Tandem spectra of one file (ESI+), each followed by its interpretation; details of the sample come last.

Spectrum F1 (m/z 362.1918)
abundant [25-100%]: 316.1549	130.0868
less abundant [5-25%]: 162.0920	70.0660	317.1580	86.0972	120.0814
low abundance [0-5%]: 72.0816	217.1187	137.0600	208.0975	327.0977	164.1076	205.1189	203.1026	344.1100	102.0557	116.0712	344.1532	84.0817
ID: Best ion formula, uncertain: C15H28N3O7+. A better scan would help confirm this. Some main peaks are unassigned, so the spectrum may be mixed. RT 6.7 min.

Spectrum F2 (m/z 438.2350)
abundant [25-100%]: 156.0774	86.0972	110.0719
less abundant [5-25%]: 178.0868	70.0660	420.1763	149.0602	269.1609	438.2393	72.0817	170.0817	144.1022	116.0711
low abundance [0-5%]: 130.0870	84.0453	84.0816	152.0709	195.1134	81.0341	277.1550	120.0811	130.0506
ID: Best ion formula, uncertain: C20H32N5O6+. (p = 0.53). RT 6.7 min.
Peak assignments: 70.0660: C4H8N+ | 72.0817: C4H10N+ | 84.0453: C4H6NO+ | 86.0972: C5H12N+ | 110.0719: C5H8N3+ | 116.0711: C5H10NO2+ | 130.0870: C6H12NO2+ | 144.1022: C7H14NO2+ | 149.0602: C9H9O2+ | 156.0774: C6H10N3O2+ | 170.0817: C8H12NO3+ | 178.0868: C10H12NO2+ | 438.2393: C20H32N5O6+ (precursor)

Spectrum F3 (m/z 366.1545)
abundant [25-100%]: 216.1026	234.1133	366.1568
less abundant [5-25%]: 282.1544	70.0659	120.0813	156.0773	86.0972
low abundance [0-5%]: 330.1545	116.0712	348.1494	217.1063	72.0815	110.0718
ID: Likely formula C18H23NO7 ([M+H]+, ion C18H24NO7+). (p = 0.76). RT 6.7 min.
Peak assignments: 70.0659: C4H8N+ | 86.0972: C5H12N+ | 120.0813: C8H10N+ | 216.1026: C13H14NO2+ | 234.1133: C13H16NO3+ | 366.1568: C18H24NO7+ (precursor)

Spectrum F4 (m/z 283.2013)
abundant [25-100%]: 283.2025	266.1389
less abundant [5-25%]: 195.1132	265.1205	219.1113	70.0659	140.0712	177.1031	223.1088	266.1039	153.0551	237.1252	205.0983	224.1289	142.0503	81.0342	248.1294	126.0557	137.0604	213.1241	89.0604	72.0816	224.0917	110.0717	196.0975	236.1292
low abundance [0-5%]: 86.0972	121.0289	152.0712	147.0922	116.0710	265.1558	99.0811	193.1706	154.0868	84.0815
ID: Best ion formula, uncertain: C15H27N2O3+. The call may need more than this one scan. RT 6.7 min.

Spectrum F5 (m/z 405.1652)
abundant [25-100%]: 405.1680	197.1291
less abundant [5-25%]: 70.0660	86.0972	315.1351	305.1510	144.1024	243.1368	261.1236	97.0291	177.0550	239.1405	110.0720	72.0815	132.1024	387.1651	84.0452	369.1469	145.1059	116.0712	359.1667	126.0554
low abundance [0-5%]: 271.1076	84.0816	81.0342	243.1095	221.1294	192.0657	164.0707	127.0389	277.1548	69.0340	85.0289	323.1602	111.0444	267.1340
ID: Neutral losses: 2 H2O to 369.1469. Ranked ion formulas (unconfirmed): C20H25N2O7+ 0.51. The first would be C20H24N2O7 as [M+H]+. Assuming C20H25N2O7+: assigned ions: 369.1469 C20H21N2O5+, 315.1351 C17H19N2O4+, 305.1510 C16H21N2O4+, 261.1236 C14H17N2O3+, 239.1405 C12H19N2O3+, 221.1294 C12H17N2O2+, 197.1291 C10H17N2O2+, 192.0657 C10H10NO3+, 177.0550 C10H9O3+, 164.0707 C9H10NO2+, 144.1024 C7H14NO2+, 132.1024 C6H14NO2+, 127.0389 C6H7O3+, 126.0554 C6H8NO2+, 116.0712 C5H10NO2+, 111.0444 C6H7O2+, 97.0291 C5H5O2+, 86.0972 C5H12N+, 85.0289 C4H5O2+, 84.0816 C5H10N+, 84.0452 C4H6NO+, 81.0342 C5H5O+, 72.0815 C4H10N+, 70.0660 C4H8N+, 69.0340 C4H5O+. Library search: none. RT 6.7 min.

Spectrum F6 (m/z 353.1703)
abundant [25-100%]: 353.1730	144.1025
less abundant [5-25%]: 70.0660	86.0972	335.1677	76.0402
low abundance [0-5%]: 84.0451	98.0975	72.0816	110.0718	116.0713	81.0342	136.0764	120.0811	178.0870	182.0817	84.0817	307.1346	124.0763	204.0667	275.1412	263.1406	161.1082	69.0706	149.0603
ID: Likely formula C17H24N2O6 ([M+H]+, ion C17H25N2O6+). (p = 0.89). RT 6.7 min.
Peak assignments: 70.0660: C4H8N+ | 72.0816: C4H10N+ | 76.0402: C2H6NO2+ | 81.0342: C5H5O+ | 84.0451: C4H6NO+ | 84.0817: C5H10N+ | 86.0972: C5H12N+ | 98.0975: C6H12N+ | 116.0713: C5H10NO2+ | 120.0811: C8H10N+ | 136.0764: C8H10NO+ | 144.1025: C7H14NO2+ | 178.0870: C10H12NO2+ | 182.0817: C9H12NO3+ | 353.1730: C17H25N2O6+ (precursor)

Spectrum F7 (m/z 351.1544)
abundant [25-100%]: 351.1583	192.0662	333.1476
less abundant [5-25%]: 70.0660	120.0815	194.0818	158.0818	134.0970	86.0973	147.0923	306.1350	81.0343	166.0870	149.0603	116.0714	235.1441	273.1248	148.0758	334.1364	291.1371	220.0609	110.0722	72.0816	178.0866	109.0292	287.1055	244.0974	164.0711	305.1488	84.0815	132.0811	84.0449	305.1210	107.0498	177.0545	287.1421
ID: Best ion formula, uncertain: C17H23N2O6+. (p = 0.88). RT 6.7 min.
Peak assignments: 70.0660: C4H8N+ | 72.0816: C4H10N+ | 81.0343: C5H5O+ | 84.0449: C4H6NO+ | 84.0815: C5H10N+ | 86.0973: C5H12N+ | 107.0498: C7H7O+ | 109.0292: C6H5O2+ | 116.0714: C5H10NO2+ | 120.0815: C8H10N+ | 132.0811: C9H10N+ | 134.0970: C9H12N+ | 147.0923: C9H11N2+ | 148.0758: C9H10NO+ | 149.0603: C9H9O2+ | 158.0818: C7H12NO3+ | 164.0711: C9H10NO2+ | 166.0870: C9H12NO2+ | 177.0545: C10H9O3+ | 178.0866: C10H12NO2+ | 192.0662: C10H10NO3+ | 194.0818: C10H12NO3+ | 220.0609: C11H10NO4+ | 244.0974: C14H14NO3+ | 273.1248: C15H17N2O3+ (C2H6O3 lost) | 306.1350: C16H20NO5+ (CH3NO lost) | 351.1583: C17H23N2O6+ (precursor)

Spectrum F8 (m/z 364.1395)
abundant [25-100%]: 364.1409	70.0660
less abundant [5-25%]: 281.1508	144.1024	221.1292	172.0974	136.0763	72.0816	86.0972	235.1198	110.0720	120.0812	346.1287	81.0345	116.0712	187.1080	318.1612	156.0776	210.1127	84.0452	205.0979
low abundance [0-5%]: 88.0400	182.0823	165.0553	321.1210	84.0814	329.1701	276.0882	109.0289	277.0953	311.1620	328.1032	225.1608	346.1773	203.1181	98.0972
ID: Best ion formula, uncertain: C18H22NO7+. A better scan would help confirm this. (p = 0.65). RT 6.7 min.
Peak assignments: 70.0660: C4H8N+ | 72.0816: C4H10N+ | 81.0345: C5H5O+ | 84.0452: C4H6NO+ | 84.0814: C5H10N+ | 86.0972: C5H12N+ | 88.0400: C3H6NO2+ | 98.0972: C6H12N+ | 109.0289: C6H5O2+ | 116.0712: C5H10NO2+ | 120.0812: C8H10N+ | 136.0763: C8H10NO+ | 144.1024: C7H14NO2+ | 165.0553: C9H9O3+ | 172.0974: C8H14NO3+ | 182.0823: C9H12NO3+ | 210.1127: C11H16NO3+ | 276.0882: C14H14NO5+ (C4H8O2 lost) | 277.0953: C14H15NO5+• | 321.1210: C16H19NO6+• | 364.1409: C18H22NO7+ (precursor)

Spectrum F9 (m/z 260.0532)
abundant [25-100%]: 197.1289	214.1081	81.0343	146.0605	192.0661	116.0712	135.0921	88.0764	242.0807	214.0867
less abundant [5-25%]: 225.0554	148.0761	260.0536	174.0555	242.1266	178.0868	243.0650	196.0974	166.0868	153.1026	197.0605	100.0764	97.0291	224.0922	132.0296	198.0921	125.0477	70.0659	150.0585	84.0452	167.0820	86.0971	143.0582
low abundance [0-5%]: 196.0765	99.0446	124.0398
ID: Ion formula C11H11NNaO5+; adduct and structure open. Another ion of the same compound would help confirm this. Some main peaks are unassigned, so the spectrum may be mixed. RT 6.7 min.

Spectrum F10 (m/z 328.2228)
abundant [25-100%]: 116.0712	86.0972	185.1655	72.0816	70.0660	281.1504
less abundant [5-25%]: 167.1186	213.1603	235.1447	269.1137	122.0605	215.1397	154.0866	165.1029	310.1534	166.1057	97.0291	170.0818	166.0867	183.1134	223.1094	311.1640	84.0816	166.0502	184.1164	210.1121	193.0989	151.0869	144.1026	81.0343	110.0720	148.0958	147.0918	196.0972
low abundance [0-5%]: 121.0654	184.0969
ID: Likely formula C16H29N3O4 ([M+H]+, ion C16H30N3O4+). (p = 0.99). RT 6.7 min.
Peak assignments: 70.0660: C4H8N+ | 72.0816: C4H10N+ | 81.0343: C5H5O+ | 84.0816: C5H10N+ | 86.0972: C5H12N+ | 97.0291: C5H5O2+ | 110.0720: C5H8N3+ | 116.0712: C5H10NO2+ | 121.0654: C8H9O+ | 122.0605: C7H8NO+ | 144.1026: C7H14NO2+ | 147.0918: C9H11N2+ | 151.0869: C8H11N2O+ | 154.0866: C8H12NO2+ | 165.1029: C9H13N2O+ | 166.0502: C8H8NO3+ | 166.0867: C9H12NO2+ | 167.1186: C9H15N2O+ | 170.0818: C8H12NO3+ | 183.1134: C9H15N2O2+ | 184.0969: C9H14NO3+ | 185.1655: C10H21N2O+ | 196.0972: C10H14NO3+ | 213.1603: C11H21N2O2+ | 215.1397: C10H19N2O3+ | 235.1447: C13H19N2O2+ (C3H11NO2 lost)
Possible structures for C16H29N3O4 [M+H]+ (probability): Leu-Val-Pro, CC(C)CC(N)C(=O)NC(C(=O)N1CCCC1C(=O)O)C(C)C, p=6% | Ile-Val-Pro, CCC(C)C(N)C(=O)NC(C(=O)N1CCCC1C(=O)O)C(C)C, p=6% | other, p=88%

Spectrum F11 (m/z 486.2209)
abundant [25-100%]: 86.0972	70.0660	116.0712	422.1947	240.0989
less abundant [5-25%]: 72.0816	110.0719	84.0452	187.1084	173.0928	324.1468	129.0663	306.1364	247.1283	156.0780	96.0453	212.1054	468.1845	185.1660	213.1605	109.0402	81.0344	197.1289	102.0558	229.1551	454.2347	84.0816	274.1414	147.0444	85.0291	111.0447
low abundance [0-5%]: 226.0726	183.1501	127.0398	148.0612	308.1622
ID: Low-mass fragments fit 173.0928 C7H13N2O3+, 129.0663 C5H9N2O2+, 116.0712 C5H10NO2+, 111.0447 C6H7O2+, 110.0719 C5H8N3+, 109.0402 C5H5N2O+, 102.0558 C4H8NO2+, 96.0453 C5H6NO+, 86.0972 C5H12N+, 85.0291 C4H5O2+, 84.0816 C5H10N+, 84.0452 C4H6NO+, 81.0344 C5H5O+, 72.0816 C4H10N+, 70.0660 C4H8N+. Possible markers: 110.0719 (histidine immonium), 86.0972 (leucine or isoleucine immonium), 84.0452 (glutamate or glutamine fragment). Ranked ion formulas (unconfirmed): C23H33N3NaO7+ 0.12. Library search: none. RT 6.7 min.

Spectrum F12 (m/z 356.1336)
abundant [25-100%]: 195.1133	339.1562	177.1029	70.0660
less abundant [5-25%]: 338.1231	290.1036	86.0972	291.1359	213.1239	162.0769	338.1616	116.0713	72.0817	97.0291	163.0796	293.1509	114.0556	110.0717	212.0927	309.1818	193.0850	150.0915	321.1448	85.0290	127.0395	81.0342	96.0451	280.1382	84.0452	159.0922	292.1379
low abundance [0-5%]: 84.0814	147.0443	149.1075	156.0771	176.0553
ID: Low-mass fragments fit 162.0769 C6H12NO4+, 159.0922 C10H11N2+, 127.0395 C6H7O3+, 116.0713 C5H10NO2+, 114.0556 C5H8NO2+, 110.0717 C5H8N3+, 97.0291 C5H5O2+, 96.0451 C5H6NO+, 86.0972 C5H12N+, 85.0290 C4H5O2+, 84.0452 C4H6NO+, 81.0342 C5H5O+, 72.0817 C4H10N+, 70.0660 C4H8N+. Possible markers: 86.0972 (leucine or isoleucine immonium), 70.0660 (proline immonium). No formula scored well. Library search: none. RT 6.7 min.

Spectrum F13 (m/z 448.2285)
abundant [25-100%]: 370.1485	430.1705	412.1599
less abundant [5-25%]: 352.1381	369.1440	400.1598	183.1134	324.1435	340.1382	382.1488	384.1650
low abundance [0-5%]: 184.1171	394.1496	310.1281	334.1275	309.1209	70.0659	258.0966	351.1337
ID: Ion formula C22H31N4O6+; adduct and structure open. The selected precursor is its M+1 isotope peak. RT 6.7 min.

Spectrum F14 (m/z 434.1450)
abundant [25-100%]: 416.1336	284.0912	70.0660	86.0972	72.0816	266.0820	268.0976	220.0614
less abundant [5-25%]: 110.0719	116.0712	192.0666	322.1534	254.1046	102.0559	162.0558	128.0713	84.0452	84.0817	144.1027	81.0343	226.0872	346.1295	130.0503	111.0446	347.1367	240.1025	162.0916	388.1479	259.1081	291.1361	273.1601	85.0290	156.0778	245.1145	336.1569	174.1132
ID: Low-mass fragments fit 174.1132 C8H16NO3+, 156.0778 C6H10N3O2+, 144.1027 C7H14NO2+, 130.0503 C5H8NO3+, 128.0713 C6H10NO2+, 116.0712 C5H10NO2+, 111.0446 C6H7O2+, 110.0719 C5H8N3+, 102.0559 C4H8NO2+, 86.0972 C5H12N+, 85.0290 C4H5O2+, 84.0817 C5H10N+, 84.0452 C4H6NO+, 81.0343 C5H5O+, 72.0816 C4H10N+, 70.0660 C4H8N+. Possible markers: 110.0719 (histidine immonium), 86.0972 (leucine or isoleucine immonium), 70.0660 (proline immonium). No formula scored well. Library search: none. RT 6.7 min.

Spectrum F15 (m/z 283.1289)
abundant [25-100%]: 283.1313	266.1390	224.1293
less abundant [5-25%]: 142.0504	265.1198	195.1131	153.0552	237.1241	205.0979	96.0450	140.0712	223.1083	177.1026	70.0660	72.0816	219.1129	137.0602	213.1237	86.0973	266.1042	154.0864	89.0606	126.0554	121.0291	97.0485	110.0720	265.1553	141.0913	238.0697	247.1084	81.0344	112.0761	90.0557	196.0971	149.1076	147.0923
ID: Best ion formula, uncertain: C13H19N2O5+. (p = 0.84). RT 6.7 min.
Peak assignments: 70.0660: C4H8N+ | 72.0816: C4H10N+ | 81.0344: C5H5O+ | 86.0973: C5H12N+ | 89.0606: C4H9O2+ | 90.0557: C3H8NO2+ | 96.0450: C5H6NO+ | 112.0761: C6H10NO+ | 121.0291: C7H5O2+ | 126.0554: C6H8NO2+ | 137.0602: C8H9O2+ | 140.0712: C7H10NO2+ | 141.0913: C8H13O2+ | 142.0504: C6H8NO3+ | 147.0923: C9H11N2+ | 149.1076: C9H13N2+ | 153.0552: C8H9O3+ | 154.0864: C8H12NO2+ | 177.1026: C10H13N2O+ | 195.1131: C10H15N2O2+ (C3H4O3 lost) | 196.0971: C10H14NO3+ (C3H5NO2 lost) | 205.0979: C11H13N2O2+ (C2H6O3 lost) | 213.1237: C10H17N2O3+ (C3H2O2 lost) | 219.1129: C12H15N2O2+ (CH2O2 + H2O lost) | 223.1083: C11H15N2O3+ (C2H4O2 lost) | 224.1293: C12H18NO3+ (CHNO2 lost) | 237.1241: C12H17N2O3+ (CH2O2 lost) | 247.1084: C13H15N2O3+ (2 H2O lost) | 265.1198: C13H17N2O4+ (H2O lost) | 266.1042: C13H16NO5+ (NH3 lost) | 283.1313: C13H19N2O5+ (precursor)

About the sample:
Source given for the study: cereal vinegar sediment (food)
MS platform: Q Exactive HF-X
Run details: extract: 80% methanol; method: positive mode, HSS T3, Q Exactive HF-X; material: cereal vinegar sediment
Data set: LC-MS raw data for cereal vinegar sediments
Tags: cereal vinegar sediment, LC-MS
Repository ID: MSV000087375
